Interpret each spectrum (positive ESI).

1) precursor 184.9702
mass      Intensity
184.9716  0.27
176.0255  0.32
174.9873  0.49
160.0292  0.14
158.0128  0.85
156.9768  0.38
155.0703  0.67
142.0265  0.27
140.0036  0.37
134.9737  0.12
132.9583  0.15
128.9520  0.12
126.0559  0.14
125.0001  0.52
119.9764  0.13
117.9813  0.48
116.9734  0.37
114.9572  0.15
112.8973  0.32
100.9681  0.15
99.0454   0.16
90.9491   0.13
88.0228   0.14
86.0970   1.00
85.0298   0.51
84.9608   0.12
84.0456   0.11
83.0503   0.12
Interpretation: Neutral losses: CO to 156.9768. Eluted at 18 s.

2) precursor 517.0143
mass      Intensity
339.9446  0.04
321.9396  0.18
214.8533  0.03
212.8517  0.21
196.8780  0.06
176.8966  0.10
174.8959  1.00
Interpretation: Likely inorganic or metal-containing ion. Confidence 0.80. Eluted at 20 s.

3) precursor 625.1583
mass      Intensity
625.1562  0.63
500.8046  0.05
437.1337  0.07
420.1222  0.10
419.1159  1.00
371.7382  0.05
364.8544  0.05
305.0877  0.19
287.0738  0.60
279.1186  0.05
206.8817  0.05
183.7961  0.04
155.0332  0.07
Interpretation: Ion C22H34NaO19+, likely [M+Na]+ of C22H34O19; structure open. Class: Organooxygen compounds. Confidence 0.80. Eluted at 29 s.
Structure candidates for C22H34O19 [M+Na]+, most likely first: Ribocitrin, O=C(O)CCC(CC(=O)O)(OC1OC(CO)C(OC2OC(CO)C(O)C2OC2OC(CO)C(O)C2O)C1O)C(=O)O (0.46) | O=C(O)CCC(CC(=O)O)(OC1OC(CO)C(OC2OC(CO)C(O)C2O)C1OC1OC(CO)C(O)C1O)C(=O)O (0.18) | none of these (0.36)
Peak formulas, by exact mass: 625.1562: C22H34NaO19+ (precursor) | 437.1337: C17H25O13+ | 419.1159: C15H24NaO12+ | 305.0877: C12H17O9+ | 287.0738: C10H16NaO8+ | 279.1186: C22H15+ | 155.0332: C7H7O4+

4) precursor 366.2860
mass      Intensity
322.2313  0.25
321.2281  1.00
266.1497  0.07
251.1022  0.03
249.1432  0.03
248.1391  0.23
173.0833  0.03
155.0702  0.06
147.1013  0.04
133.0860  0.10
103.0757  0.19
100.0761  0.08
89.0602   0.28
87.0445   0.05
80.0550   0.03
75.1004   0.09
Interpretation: Neutral losses: C2H7N to 321.2281. Fragments with one fitting formula: 89.0602 C4H9O2+. Tentative formulas, best first: C18H40NO6+ 0.35. Eluted at 235 s.

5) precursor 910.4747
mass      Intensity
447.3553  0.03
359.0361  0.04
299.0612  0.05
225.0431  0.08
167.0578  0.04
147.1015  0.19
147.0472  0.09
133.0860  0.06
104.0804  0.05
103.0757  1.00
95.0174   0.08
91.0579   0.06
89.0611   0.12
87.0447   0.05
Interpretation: Fragments with one fitting formula: 89.0611 C4H9O2+, 87.0447 C4H7O2+. Eluted at 643 s.

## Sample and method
Sample origin: Homo sapiens
MS platform: Q Exactive
Study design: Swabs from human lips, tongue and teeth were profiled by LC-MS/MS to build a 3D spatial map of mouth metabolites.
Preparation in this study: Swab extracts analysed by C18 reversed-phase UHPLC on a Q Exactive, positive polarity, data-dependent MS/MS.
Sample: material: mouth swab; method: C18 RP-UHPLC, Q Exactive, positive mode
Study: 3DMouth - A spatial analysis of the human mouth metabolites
Keywords: Human, Swab, Mouth, Teeth
